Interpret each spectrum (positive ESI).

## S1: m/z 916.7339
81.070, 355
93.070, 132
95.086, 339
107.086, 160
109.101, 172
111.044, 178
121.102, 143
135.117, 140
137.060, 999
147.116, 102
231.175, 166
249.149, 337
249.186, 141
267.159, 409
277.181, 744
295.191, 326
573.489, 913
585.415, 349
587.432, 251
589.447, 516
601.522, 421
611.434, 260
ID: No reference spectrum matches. No formula scored well. Low-mass fragments fit 135.117 C10H15+, 111.044 C6H7O2+, 109.101 C8H13+, 107.086 C8H11+, 95.086 C7H11+, 93.070 C7H9+, 81.070 C6H9+. Retention time: 12.3 min.

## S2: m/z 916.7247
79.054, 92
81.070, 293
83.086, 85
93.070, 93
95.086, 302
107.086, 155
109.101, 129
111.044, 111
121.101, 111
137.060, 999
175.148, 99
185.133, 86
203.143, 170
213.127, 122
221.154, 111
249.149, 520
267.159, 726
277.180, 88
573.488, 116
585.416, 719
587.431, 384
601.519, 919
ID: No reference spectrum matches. No formula scored well. Low-mass fragments fit 111.044 C6H7O2+, 109.101 C8H13+, 107.086 C8H11+, 95.086 C7H11+, 93.070 C7H9+, 83.086 C6H11+, 81.070 C6H9+, 79.054 C6H7+. Retention time: 12.4 min.

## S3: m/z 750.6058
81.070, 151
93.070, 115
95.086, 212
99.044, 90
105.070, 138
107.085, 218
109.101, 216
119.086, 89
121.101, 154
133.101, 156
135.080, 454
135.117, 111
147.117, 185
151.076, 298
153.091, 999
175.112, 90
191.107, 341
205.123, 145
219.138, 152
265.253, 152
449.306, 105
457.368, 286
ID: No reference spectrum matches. Tentative formulas, best first: C48H80NO5+ (100% of fragment height). Low-mass fragments fit 151.076 C9H11O2+, 147.117 C11H15+, 135.117 C10H15+, 135.080 C9H11O+, 133.101 C10H13+, 119.086 C9H11+, 109.101 C8H13+, 107.085 C8H11+, 105.070 C8H9+, 99.044 C5H7O2+, 95.086 C7H11+, 93.070 C7H9+, 81.070 C6H9+. Retention time: 12.3 min.

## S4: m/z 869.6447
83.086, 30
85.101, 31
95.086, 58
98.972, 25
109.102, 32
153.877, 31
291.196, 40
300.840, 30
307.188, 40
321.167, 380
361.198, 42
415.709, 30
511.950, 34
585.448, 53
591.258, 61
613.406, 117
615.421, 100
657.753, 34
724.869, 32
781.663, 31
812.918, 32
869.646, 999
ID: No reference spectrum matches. No formula scored well. Low-mass fragments fit 95.086 C7H11+, 85.101 C6H13+, 83.086 C6H11+. Retention time: 12.4 min.

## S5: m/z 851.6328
81.070, 28 [C6H9+]
95.086, 45 [C7H11+]
109.101, 31 [C8H13+]
121.101, 28
123.117, 18 [C9H15+]
135.117, 16 [C10H15+]
141.127, 20 [C9H17O+]
155.106, 28 [C9H15O2+]
291.193, 121
313.231, 14
451.516, 18
583.433, 214 [C32H59N2O7+]
597.410, 122 [C32H57N2O8+]
851.636, 999 [C48H87N2O10+ (precursor)]
ID: Tentative composition C48H87N2O10+. Retention time: 12.4 min.

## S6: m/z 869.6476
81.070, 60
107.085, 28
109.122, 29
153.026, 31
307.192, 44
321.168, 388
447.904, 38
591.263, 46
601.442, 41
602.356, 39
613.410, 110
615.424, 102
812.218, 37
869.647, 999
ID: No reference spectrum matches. No formula scored well. Low-mass fragments fit 107.085 C8H11+, 81.070 C6H9+. Retention time: 12.4 min.

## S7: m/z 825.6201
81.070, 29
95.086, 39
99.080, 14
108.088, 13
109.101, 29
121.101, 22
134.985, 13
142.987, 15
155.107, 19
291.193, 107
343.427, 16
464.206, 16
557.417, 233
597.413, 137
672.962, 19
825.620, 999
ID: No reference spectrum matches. No formula scored well. Low-mass fragments fit 155.107 C9H15O2+, 109.101 C8H13+, 99.080 C6H11O+, 95.086 C7H11+, 81.070 C6H9+. Retention time: 12.3 min.

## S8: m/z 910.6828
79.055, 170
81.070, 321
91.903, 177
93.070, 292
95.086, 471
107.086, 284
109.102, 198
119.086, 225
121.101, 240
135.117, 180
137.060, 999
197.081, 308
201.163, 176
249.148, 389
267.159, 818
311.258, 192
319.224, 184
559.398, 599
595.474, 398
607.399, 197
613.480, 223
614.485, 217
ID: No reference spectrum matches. No formula scored well. Low-mass fragments fit 135.117 C10H15+, 119.086 C9H11+, 109.102 C8H13+, 107.086 C8H11+, 95.086 C7H11+, 93.070 C7H9+, 81.070 C6H9+, 79.055 C6H7+. Retention time: 12.3 min.

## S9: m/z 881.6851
81.070, 31 [C6H9+]
83.086, 13 [C6H11+]
91.905, 21
95.086, 27 [C7H11+]
97.133, 9
107.086, 10 [C8H11+]
109.101, 31 [C8H13+]
121.102, 24
123.117, 12 [C9H15+]
125.097, 16 [C8H13O+]
135.117, 17 [C10H15+]
137.060, 12 [C8H9O2+]
197.081, 21 [C10H13O4+]
210.227, 11
247.105, 9
291.192, 55 [C16H28NaO3+]
319.224, 55 [C18H32NaO3+]
338.802, 11
585.450, 103
613.482, 125
625.443, 125 [C37H62NaO6+]
881.685, 999 [C53H94NaO8+ (precursor)]
ID: Tentative composition C53H94NaO8+. Retention time: 12.4 min.

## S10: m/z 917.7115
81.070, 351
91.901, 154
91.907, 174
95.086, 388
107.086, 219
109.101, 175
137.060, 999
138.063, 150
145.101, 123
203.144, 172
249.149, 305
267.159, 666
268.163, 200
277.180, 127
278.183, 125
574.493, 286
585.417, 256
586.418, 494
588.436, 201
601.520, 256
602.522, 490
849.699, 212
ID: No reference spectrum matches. No formula scored well. Low-mass fragments fit 145.101 C11H13+, 109.101 C8H13+, 107.086 C8H11+, 95.086 C7H11+, 81.070 C6H9+. Retention time: 12.3 min.

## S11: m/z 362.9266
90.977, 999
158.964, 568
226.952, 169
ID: Probably not a sample metabolite as such: salt cluster ion, C5H5O10Na6+. Retention time: 12.3 min.

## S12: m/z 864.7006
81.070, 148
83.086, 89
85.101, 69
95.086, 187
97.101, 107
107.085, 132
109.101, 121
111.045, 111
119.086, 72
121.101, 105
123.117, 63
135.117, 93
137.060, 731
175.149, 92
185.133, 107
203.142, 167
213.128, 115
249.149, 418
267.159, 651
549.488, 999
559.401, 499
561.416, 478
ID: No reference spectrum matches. No formula scored well. Low-mass fragments fit 135.117 C10H15+, 123.117 C9H15+, 119.086 C9H11+, 111.045 C6H7O2+, 109.101 C8H13+, 107.085 C8H11+, 97.101 C7H13+, 95.086 C7H11+, 85.101 C6H13+, 83.086 C6H11+, 81.070 C6H9+. Retention time: 12.3 min.

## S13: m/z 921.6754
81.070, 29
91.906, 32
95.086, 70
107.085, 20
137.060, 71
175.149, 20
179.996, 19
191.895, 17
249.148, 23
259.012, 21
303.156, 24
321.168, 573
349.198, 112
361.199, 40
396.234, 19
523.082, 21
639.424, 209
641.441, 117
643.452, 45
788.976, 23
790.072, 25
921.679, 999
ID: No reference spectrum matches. No formula scored well. Low-mass fragments fit 137.060 C8H9O2+, 95.086 C7H11+, 81.070 C6H9+. Retention time: 12.3 min.

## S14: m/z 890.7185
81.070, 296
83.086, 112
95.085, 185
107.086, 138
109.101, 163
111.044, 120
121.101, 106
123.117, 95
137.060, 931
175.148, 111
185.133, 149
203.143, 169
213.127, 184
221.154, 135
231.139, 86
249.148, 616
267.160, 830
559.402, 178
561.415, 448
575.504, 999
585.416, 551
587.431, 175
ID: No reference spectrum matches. No formula scored well. Low-mass fragments fit 123.117 C9H15+, 111.044 C6H7O2+, 109.101 C8H13+, 107.086 C8H11+, 95.085 C7H11+, 83.086 C6H11+, 81.070 C6H9+. Retention time: 12.3 min.

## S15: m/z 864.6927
81.070, 230 [C6H9+]
83.086, 83 [C6H11+]
85.102, 116 [C6H13+]
91.907, 80
93.070, 99 [C7H9+]
95.086, 261 [C7H11+]
107.086, 168 [C8H11+]
109.101, 80 [C8H13+]
123.117, 81 [C9H15+]
137.060, 678 [C8H9O2+]
161.096, 84 [C11H13O+]
175.147, 91 [C13H19+]
185.133, 85 [C14H17+]
203.143, 91 [C14H19O+]
213.127, 91 [C15H17O+]
221.155, 110
231.137, 92 [C15H19O2+]
249.149, 422 [C15H21O3+]
267.160, 682 [C15H23O4+]
549.487, 999 [C35H65O4+]
559.399, 527
561.415, 675 [C34H57O6+]
ID: Tentative composition C51H94NO9+. Retention time: 12.3 min.

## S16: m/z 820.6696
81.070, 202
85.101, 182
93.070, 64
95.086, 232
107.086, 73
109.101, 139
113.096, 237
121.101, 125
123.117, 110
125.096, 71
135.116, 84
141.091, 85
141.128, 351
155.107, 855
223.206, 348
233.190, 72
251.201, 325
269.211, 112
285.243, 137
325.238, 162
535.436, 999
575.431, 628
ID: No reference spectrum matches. No formula scored well. Low-mass fragments fit 155.107 C9H15O2+, 141.128 C9H17O+, 141.091 C8H13O2+, 135.116 C10H15+, 125.096 C8H13O+, 123.117 C9H15+, 113.096 C7H13O+, 109.101 C8H13+, 107.086 C8H11+, 95.086 C7H11+, 93.070 C7H9+, 85.101 C6H13+, 81.070 C6H9+. Retention time: 12.4 min.

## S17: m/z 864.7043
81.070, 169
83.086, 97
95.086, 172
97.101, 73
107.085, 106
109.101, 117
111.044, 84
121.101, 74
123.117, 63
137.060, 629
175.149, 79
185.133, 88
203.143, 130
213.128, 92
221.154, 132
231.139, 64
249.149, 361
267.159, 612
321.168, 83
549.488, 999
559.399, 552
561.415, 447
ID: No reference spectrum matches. No formula scored well. Low-mass fragments fit 123.117 C9H15+, 111.044 C6H7O2+, 109.101 C8H13+, 107.085 C8H11+, 97.101 C7H13+, 95.086 C7H11+, 83.086 C6H11+, 81.070 C6H9+. Retention time: 12.3 min.

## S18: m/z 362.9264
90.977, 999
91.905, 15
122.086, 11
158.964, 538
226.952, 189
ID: Likely inorganic or metal-containing ion. Retention time: 12.4 min.

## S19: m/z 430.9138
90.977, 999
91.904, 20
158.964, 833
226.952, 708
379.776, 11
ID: Probably not a sample metabolite as such: salt cluster ion, C6H6O12Na7+. Retention time: 12.3 min.

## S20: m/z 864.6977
81.070, 197 [C6H9+]
83.086, 128 [C6H11+]
95.086, 251 [C7H11+]
97.101, 97 [C7H13+]
107.086, 145 [C8H11+]
109.102, 146 [C8H13+]
111.045, 83 [C6H7O2+]
119.085, 104 [C9H11+]
121.101, 91
123.117, 105 [C9H15+]
135.117, 118 [C10H15+]
137.060, 747 [C8H9O2+]
185.132, 81 [C14H17+]
203.142, 99 [C14H19O+]
213.127, 88 [C15H17O+]
221.153, 128 [C14H21O2+]
231.139, 93 [C15H19O2+]
249.149, 468 [C15H21O3+]
267.159, 551 [C15H23O4+]
549.488, 999 [C35H65O4+]
559.402, 568
561.414, 527 [C34H57O6+]
ID: Tentative composition C51H94NO9+. Retention time: 12.3 min.

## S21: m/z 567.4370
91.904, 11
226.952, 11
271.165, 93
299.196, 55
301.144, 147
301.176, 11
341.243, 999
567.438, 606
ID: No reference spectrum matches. Tentative formulas, best first: C32H59N2O6+ (91% of fragment height). Under C32H59N2O6+: main product ions: 341.243 C18H33N2O4+, 301.144 C18H21O4+, 299.196 C15H27N2O4+, 271.165 C13H23N2O4+. Retention time: 12.4 min.

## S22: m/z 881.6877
81.070, 38 [C6H9+]
82.074, 11
85.102, 14 [C6H13+]
91.905, 29
93.070, 18 [C7H9+]
95.086, 30 [C7H11+]
101.072, 22
107.085, 19 [C8H11+]
109.101, 15 [C8H13+]
121.101, 14
135.116, 17 [C10H15+]
197.082, 19 [C10H13O4+]
284.205, 14
291.194, 70 [C16H28NaO3+]
319.224, 80 [C18H32NaO3+]
384.651, 16
531.658, 15
585.449, 129 [C35H62NaO5+]
613.480, 123 [C37H66NaO5+]
625.443, 116 [C37H62NaO6+]
881.686, 999 [C53H94NaO8+ (precursor)]
ID: Tentative composition C53H94NaO8+. Retention time: 12.3 min.

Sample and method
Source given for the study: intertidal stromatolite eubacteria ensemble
Acquired on: Q Exactive
Preparation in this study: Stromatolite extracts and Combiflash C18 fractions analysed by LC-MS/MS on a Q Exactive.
Setting: intertidal pool
Dataset: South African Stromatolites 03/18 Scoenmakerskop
